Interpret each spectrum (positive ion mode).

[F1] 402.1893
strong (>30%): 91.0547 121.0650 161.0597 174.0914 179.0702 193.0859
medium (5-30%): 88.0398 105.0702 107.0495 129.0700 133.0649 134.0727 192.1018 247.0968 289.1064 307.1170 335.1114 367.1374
Fragments with one fitting formula: 129.0700 C10H9+, 105.0702 C8H9+, 91.0547 C7H7+, 88.0398 C3H6NO2+. Ranked ion formulas (unconfirmed): C22H28NO6+ (score 0.12, explains 90%). Observed at 3.8 min.

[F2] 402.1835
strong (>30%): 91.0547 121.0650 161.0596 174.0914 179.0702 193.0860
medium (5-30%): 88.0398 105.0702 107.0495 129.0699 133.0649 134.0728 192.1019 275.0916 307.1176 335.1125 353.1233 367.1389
Fragments with one fitting formula: 129.0699 C10H9+, 105.0702 C8H9+, 91.0547 C7H7+, 88.0398 C3H6NO2+. Observed at 3.8 min.

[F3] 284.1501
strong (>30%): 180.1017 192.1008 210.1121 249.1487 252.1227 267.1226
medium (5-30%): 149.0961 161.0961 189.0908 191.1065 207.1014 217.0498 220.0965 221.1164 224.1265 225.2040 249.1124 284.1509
Tentative composition C14H22NO5+. This ion alone may not settle the call. Observed at 3.8 min.

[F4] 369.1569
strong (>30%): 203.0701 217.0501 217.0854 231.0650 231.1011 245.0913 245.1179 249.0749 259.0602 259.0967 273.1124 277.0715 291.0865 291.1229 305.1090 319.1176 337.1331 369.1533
Neutral losses: CH4O to 337.1331. Assigned ions: 291.1229 C16H19O5+, 231.1011 C14H15O3+. Ion C18H25O8+, likely [M+H]+ of C18H24O8; structure open. Observed at 3.8 min.

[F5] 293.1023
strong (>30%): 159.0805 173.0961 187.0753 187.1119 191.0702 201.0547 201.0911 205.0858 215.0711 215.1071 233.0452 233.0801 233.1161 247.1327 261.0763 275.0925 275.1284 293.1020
Neutral losses: H2O to 275.0925, CH4O to 261.0763. Composition C15H17O6+; not identified further. May be an in-source fragment. Observed at 3.9 min.

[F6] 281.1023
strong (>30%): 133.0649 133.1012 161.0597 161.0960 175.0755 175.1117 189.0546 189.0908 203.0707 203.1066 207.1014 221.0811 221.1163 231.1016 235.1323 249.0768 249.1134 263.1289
Neutral losses: CH4O to 249.0768, C2H4O2 to 221.0811, C2H2O3 to 207.1014. Tentative composition C14H17O6+. Observed at 4.0 min.

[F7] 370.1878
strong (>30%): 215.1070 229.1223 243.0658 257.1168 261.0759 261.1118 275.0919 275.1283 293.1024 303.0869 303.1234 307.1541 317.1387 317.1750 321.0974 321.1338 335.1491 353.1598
Reads as metal adduct ion. Observed at 4.1 min.

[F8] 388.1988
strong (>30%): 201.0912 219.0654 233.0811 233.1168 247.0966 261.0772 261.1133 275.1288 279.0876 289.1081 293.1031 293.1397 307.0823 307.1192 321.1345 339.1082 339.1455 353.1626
Neutral losses: H2O + NH3 to 353.1626. Ion C18H30NO8+, likely [M+NH4]+ of C18H26O8; structure open. Observed at 4.3 min.

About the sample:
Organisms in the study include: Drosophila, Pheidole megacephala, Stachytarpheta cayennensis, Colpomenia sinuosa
Instrument: Q Exactive
Sample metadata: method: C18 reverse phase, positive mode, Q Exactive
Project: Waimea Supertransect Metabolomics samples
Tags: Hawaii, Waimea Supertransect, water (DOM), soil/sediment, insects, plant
